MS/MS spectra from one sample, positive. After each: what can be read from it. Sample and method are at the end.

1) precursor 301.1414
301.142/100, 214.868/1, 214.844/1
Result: The ion is C16H22NaO4+. Another ion of the same compound would help confirm this. RT = 3.4 min Energy setting: 30.

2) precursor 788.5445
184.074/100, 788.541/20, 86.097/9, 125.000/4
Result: Probably PS 36:2, C42H78NO10P, as [M+H]+. Estimated probability 0.84. RT = 3.4 min Energy setting: 30.
Fragment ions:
  86.097: C5H12N+
  125.000: C2H6O4P+
  184.074: C5H15NO4P+
  788.541: C42H79NO10P+ (precursor)

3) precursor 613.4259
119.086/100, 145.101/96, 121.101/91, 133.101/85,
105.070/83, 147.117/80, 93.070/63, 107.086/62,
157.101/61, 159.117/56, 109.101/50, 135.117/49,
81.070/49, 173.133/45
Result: Ion formula probably C41H57O4+. Estimated probability 0.72. RT = 3.4 min Energy setting: 30.
Fragment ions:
  81.070: C6H9+
  93.070: C7H9+
  105.070: C8H9+
  107.086: C8H11+
  109.101: C8H13+
  119.086: C9H11+
  121.101: C9H13+
  133.101: C10H13+
  135.117: C10H15+
  145.101: C11H13+
  147.117: C11H15+
  157.101: C12H13+
  159.117: C12H15+
  173.133: C13H17+

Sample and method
Source: Arabidopsis thaliana
Acquired on: Thermo Q Exactive HF hybrid Orbitrap
Material: plant tissue
Method: lipidomics, CSH C18, positive mode
Study: Arabidopsis Nit1 knockout metabolomics
Repository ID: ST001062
